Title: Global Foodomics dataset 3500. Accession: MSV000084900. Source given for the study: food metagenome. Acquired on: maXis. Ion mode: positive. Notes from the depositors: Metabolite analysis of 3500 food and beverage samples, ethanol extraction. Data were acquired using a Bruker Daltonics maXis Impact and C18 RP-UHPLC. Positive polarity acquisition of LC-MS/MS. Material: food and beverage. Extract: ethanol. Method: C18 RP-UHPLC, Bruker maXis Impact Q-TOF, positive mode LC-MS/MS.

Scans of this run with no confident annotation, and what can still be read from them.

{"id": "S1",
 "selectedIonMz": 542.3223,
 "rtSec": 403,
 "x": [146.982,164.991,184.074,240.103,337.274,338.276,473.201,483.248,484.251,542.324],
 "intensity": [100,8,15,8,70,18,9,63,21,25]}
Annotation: Losses from the precursor: C3H9N to 483.248. Fragment formulas: 337.274 C21H37O3+, 146.982 C2H5NaO4P+. C26H50NNaO7P+; most likely C26H50NO7P as [M+Na]+. No structure assigned. Likely class: Glycerophospholipids. Estimated probability 0.99.

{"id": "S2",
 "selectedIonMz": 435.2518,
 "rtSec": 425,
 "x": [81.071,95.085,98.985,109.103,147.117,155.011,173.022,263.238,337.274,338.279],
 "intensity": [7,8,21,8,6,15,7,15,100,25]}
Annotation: Losses from the precursor: H3PO4 to 337.274. Peaks explained: 337.274 C21H37O3+, 263.238 C18H31O+, 155.011 C3H8O5P+, 98.985 H4O4P+. Tentatively the lipid LPA 18:2 (C21H39O7P, [M+H]+). Estimated probability 0.58.

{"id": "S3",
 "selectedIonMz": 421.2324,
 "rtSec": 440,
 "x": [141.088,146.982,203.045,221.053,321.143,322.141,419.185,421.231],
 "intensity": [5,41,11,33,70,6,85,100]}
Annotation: Main product ions: 321.143 C12H27NaO6P+, 203.045 C6H13NaO4P+, 146.982 C2H5NaO4P+, 141.088 C6H14NaO2+. C18H39NaO7P+; most likely C18H39O7P as [M+Na]+. No structure assigned. Likely class: Organic phosphoric acids and derivatives. Estimated probability 0.95.
Chance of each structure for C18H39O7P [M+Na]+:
Tri(butoxyethyl)phosphate, CCCCOCCOP(=O)(OCCOCCCC)OCCOCCCC, p=0.16
none of these, p=0.84

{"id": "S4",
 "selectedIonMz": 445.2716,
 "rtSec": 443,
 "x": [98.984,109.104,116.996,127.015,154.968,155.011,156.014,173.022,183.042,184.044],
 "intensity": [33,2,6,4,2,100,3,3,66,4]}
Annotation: Ion formula probably C23H42O6P+. Another ion of the same compound would help confirm this. Estimated probability 0.63.

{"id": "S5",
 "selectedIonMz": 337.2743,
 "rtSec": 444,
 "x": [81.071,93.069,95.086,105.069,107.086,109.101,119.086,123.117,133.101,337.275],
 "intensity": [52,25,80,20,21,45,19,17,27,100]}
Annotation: Assigned ions: 109.101 C8H13+, 95.086 C7H11+, 81.071 C6H9+. C21H37O3+; most likely C21H38O4 as [M+H-H2O]+. No structure assigned. Estimated probability 0.86.

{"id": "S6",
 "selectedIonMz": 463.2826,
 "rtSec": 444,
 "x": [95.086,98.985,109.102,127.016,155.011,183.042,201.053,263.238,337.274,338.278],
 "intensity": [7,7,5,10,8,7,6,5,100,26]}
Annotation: Fragments: 337.274 C21H37O3+, 155.011 C3H8O5P+, 127.016 C2H8O4P+. [M+H]+ of C23H43O7P; a weak lead is CCCCCC=CCC=CCCCCCCCC(=O)OCC(O)COP(=O)(O)OCC or something close to it. Likely class: Glycerophospholipids. Estimated probability 0.53.
Chance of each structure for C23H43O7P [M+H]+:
CCCCCC=CCC=CCCCCCCCC(=O)OCC(O)COP(=O)(O)OCC, p=0.41
CCCCCC=CCC=CCCCCCCCC(=O)OC(CO)COP(=O)(O)OCC (in silico), p=0.05
none of these, p=0.54

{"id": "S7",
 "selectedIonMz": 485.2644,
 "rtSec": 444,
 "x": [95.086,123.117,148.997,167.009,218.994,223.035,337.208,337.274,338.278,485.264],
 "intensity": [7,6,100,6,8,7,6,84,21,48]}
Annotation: Assigned ions: 337.274 C21H37O3+, 148.997 C2H7NaO4P+. [M+Na]+ of C23H43O7P; a weak lead is CCCCCC=CCC=CCCCCCCCC(=O)OCC(O)COP(=O)(O)OCC or something close to it. Likely class: Glycerophospholipids. Estimated probability 0.52.
Chance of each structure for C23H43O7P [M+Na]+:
CCCCCC=CCC=CCCCCCCCC(=O)OCC(O)COP(=O)(O)OCC, p=0.35
CCCCCC=CCC=CCCCCCCCC(=O)OCC(O)COP(=O)(OC)OC (in silico), p=0.07
none of these, p=0.58

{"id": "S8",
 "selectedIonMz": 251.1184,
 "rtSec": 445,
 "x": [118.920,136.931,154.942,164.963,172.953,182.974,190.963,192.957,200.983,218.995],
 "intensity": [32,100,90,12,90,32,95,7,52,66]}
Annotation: Reads as inorganic or metal-containing ion. Estimated probability 0.80.

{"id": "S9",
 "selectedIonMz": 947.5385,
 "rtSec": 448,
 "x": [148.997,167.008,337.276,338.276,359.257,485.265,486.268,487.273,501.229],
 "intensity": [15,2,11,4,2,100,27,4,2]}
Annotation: Ion formula probably C46H86NaO14P2+. Estimated probability 0.85.

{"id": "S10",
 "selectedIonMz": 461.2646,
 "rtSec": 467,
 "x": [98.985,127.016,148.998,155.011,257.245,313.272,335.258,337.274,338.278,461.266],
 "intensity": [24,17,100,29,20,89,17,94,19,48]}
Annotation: Ion formula C21H43NaO7P+; adduct and structure open. This scan alone may not settle the call.

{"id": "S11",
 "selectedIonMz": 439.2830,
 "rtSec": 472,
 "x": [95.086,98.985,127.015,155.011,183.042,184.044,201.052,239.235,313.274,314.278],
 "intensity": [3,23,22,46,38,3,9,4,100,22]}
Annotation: Fragments: 313.274 C19H37O3+, 183.042 C5H12O5P+, 155.011 C3H8O5P+. [M+H]+ of C21H43O7P; a weak lead is CCCCCCCCCCCCCCCC(=O)OCC(O)COP(=O)(O)OCC or something close to it. Likely class: Glycerophospholipids. Estimated probability 0.69.
Chance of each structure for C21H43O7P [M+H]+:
CCCCCCCCCCCCCCCC(=O)OCC(O)COP(=O)(O)OCC, p=0.69
CCCCCCCCCCCCCCCC(=O)OCC(O)COP(=O)(OC)OC, p=0.07
none of these, p=0.24

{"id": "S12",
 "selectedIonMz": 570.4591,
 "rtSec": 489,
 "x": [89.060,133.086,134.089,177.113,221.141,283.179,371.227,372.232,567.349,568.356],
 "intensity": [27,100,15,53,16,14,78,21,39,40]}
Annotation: Main product ions: 371.227 C16H35O9+, 177.113 C8H17O4+, 133.086 C6H13O3+. C29H64NO9+; most likely C29H60O9 as [M+NH4]+. No structure assigned. Likely class: Organooxygen compounds. Estimated probability 0.87.
Chance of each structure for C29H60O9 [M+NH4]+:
CCCCCCCCCCCC(C)OCCOCCOCCOCCOCCOCCOCCOCCO, p=0.27
CCCCCCCCCCCCCOCCOCCOCCOCCOCCOCCOCCOCCO, p=0.18
none of these, p=0.55

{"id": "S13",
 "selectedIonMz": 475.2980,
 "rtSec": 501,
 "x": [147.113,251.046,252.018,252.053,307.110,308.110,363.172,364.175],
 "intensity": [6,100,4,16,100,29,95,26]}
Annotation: Assigned ions: 307.110 C16H20O4P+, 251.046 C12H12O4P+. C28H44O4P+; most likely C28H43O4P as [M+H]+. No structure assigned. Likely class: Organic phosphoric acids and derivatives. Estimated probability 0.90.
Chance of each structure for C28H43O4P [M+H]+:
bis(2,4-ditert-butylphenyl) hydrogen phosphate, CC(C)(C)c1ccc(OP(=O)(O)Oc2ccc(C(C)(C)C)cc2C(C)(C)C)c(C(C)(C)C)c1, p=0.30
bis(2,6-ditert-butylphenyl) hydrogen phosphate, CC(C)(C)c1cccc(C(C)(C)C)c1OP(=O)(O)Oc1c(C(C)(C)C)cccc1C(C)(C)C, p=0.07
CC(C)(C)CC(C)(C)c1ccc(OP(=O)(O)Oc2ccc(C(C)(C)CC(C)(C)C)cc2)cc1, p=0.04
bis(3,5-ditert-butylphenyl) hydrogen phosphate, CC(C)(C)c1cc(OP(=O)(O)Oc2cc(C(C)(C)C)cc(C(C)(C)C)c2)cc(C(C)(C)C)c1, p=0.03
none of these, p=0.56

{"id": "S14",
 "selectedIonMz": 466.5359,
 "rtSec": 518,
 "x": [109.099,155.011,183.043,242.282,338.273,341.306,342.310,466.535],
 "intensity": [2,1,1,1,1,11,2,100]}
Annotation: Ion formula probably C32H68N+. This scan alone may not settle the call.

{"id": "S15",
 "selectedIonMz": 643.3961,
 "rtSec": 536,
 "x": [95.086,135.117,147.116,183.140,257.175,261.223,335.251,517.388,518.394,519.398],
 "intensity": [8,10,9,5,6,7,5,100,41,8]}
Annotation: Small ions: 135.117 C10H15+, 95.086 C7H11+.
